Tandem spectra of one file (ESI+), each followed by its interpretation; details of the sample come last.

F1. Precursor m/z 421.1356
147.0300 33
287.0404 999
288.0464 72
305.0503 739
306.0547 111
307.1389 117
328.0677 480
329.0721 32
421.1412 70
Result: Likely metal adduct ion. Confidence 0.61. It comes off at 1.7 min.

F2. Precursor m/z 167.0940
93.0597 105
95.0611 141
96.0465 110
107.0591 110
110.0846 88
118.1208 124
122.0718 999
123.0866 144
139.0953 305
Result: Mass differences fit CH3NO to 122.0718. Fragments with one fitting formula: 95.0611 C5H7N2+. No formula scored well. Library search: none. It comes off at 2.0 min.

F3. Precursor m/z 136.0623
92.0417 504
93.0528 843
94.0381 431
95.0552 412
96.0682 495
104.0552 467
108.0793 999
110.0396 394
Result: Ion formula C5H6N5+; adduct and structure open. Possibly formed in the source. Much of the strong signal is not assigned to this ion. It comes off at 2.0 min.

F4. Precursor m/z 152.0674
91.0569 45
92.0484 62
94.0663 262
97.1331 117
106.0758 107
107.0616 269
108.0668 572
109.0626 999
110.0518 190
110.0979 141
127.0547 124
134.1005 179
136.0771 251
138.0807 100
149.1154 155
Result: No formula scored well. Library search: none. It comes off at 2.1 min.

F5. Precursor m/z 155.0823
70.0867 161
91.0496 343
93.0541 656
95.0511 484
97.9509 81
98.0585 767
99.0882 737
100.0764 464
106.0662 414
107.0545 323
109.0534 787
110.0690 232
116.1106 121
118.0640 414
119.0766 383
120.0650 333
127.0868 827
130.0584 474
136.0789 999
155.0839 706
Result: Mass differences fit CO to 127.0868. Fragments with one fitting formula: 127.0868 C6H11N2O+, 100.0764 C5H10NO+. No formula scored well. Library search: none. It comes off at 2.1 min.

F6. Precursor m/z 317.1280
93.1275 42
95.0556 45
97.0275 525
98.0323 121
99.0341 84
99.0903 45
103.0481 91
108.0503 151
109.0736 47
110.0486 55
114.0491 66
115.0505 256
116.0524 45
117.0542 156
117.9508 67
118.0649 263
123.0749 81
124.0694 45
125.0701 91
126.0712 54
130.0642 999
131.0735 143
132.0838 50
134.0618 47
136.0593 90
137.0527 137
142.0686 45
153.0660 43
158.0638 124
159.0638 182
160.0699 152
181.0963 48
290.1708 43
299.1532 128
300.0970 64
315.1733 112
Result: Fragments with one fitting formula: 130.0642 C9H8N+, 118.0649 C8H8N+, 117.0542 C5H9O3+. No formula scored well. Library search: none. It comes off at 2.1 min.

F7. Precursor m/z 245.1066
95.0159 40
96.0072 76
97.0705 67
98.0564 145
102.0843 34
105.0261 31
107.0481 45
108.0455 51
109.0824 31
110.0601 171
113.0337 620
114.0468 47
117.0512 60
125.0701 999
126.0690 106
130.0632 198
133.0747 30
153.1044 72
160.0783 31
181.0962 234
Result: Fragments with one fitting formula: 113.0337 C4H5N2O2+, 110.0601 C6H8NO+, 96.0072 C4H2NO2+. No formula scored well. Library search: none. It comes off at 2.2 min.

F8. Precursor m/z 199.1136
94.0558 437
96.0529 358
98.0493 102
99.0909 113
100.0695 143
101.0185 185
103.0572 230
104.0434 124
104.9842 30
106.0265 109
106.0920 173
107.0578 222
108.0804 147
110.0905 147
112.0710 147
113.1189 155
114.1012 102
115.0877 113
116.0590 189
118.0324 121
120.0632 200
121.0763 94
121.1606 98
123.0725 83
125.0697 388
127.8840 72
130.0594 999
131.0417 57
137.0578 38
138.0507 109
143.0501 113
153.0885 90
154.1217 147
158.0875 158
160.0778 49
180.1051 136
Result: Mass differences fit C4H8 to 143.0501. Fragments with one fitting formula: 114.1012 C5H12N3+. No formula scored well. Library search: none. It comes off at 2.2 min.

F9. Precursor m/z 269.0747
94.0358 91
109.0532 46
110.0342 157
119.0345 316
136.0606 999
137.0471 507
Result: Formula candidates: C9H14N2NaO6+, score 0.10. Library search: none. It comes off at 2.8 min.

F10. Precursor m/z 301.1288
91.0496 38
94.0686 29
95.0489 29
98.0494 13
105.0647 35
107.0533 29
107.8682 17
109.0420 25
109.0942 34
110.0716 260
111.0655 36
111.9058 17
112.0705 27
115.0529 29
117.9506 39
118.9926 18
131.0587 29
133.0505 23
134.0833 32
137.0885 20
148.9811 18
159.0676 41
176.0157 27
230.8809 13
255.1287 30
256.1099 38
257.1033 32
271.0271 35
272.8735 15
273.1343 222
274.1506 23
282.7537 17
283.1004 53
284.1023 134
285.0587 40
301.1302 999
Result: Ion formula probably C15H17N4O3+. Confidence 0.60. It comes off at 2.8 min.
Annotated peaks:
- m/z 91.0496 C2H7N2O2+
- m/z 95.0489 C6H7O+
- m/z 105.0647 C3H9N2O2+
- m/z 110.0716 C5H8N3+
- m/z 111.0655 C4H7N4+
- m/z 115.0529 C9H7+
- m/z 131.0587 C8H7N2+
- m/z 133.0505 C6H5N4+
- m/z 134.0833 C8H10N2+•
- m/z 159.0676 C10H9NO+•
- m/z 273.1343 C14H17N4O2+ (CO lost)
- m/z 284.1023 C15H14N3O3+ (NH3 lost)
- m/z 301.1302 C15H17N4O3+ (precursor)
Candidates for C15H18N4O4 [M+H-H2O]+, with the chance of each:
- histidyltyrosine, NC(Cc1cnc[nH]1)C(=O)NC(Cc1ccc(O)cc1)C(=O)O (14%)
- not listed (86%)

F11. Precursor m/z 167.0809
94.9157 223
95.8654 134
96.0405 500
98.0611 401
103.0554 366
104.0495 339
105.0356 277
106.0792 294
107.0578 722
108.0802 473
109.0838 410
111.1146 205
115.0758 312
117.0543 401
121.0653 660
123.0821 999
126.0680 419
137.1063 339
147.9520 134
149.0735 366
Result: Fragments with one fitting formula: 121.0653 C8H9O+, 115.0758 C6H11O2+, 108.0802 C7H10N+, 104.0495 C7H6N+. No formula scored well. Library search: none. It comes off at 2.9 min.

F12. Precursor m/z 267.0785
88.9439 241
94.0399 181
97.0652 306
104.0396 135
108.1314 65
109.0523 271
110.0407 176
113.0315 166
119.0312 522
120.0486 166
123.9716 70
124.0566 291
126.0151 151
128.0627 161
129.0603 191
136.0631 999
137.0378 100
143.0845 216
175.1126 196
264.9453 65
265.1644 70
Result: Fragments with one fitting formula: 143.0845 C11H11+, 97.0652 C6H9O+. No formula scored well. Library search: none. It comes off at 3.1 min.

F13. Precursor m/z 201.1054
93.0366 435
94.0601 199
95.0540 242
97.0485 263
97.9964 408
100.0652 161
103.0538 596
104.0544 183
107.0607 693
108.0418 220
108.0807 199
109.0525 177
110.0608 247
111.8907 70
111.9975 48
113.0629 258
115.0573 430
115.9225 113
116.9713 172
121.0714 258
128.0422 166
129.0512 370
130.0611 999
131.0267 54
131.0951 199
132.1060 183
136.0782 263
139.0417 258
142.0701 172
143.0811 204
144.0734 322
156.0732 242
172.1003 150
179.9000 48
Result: Fragments with one fitting formula: 108.0807 C7H10N+. No formula scored well. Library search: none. It comes off at 3.1 min.

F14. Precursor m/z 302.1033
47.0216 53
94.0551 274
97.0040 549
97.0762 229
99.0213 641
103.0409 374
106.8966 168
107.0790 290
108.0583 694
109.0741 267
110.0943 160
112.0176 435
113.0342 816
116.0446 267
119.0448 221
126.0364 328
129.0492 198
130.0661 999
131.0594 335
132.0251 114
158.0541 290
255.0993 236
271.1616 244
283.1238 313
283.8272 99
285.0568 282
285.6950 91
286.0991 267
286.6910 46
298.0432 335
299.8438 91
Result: Fragments with one fitting formula: 131.0594 C8H7N2+, 97.0762 C5H9N2+. No formula scored well. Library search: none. It comes off at 3.5 min.

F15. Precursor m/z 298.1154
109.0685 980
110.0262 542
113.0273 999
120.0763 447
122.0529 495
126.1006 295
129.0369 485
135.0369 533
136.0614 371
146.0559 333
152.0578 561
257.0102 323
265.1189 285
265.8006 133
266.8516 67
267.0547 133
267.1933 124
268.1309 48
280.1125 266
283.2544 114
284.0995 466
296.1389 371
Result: Mass differences fit C6H10O4 to 152.0578, C6H10O5 to 136.0614. No formula scored well. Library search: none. It comes off at 3.5 min.

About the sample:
Organism: Bacteria (unidentified marine isolate)
Acquired on: micrOTOF-Q II
Preparation in this study: Cultures in A1 liquid medium extracted with ethyl acetate; reverse phase C18 LC-MS on micrOTOF-Q II, electrospray positive mode.
Material: bacterial culture extract
Extract: ethyl acetate
Insecticidal activity class: C
Medium: A1 liquid medium
Method: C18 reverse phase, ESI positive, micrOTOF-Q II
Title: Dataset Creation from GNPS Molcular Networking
Keywords: Marine, Bacteria
Repository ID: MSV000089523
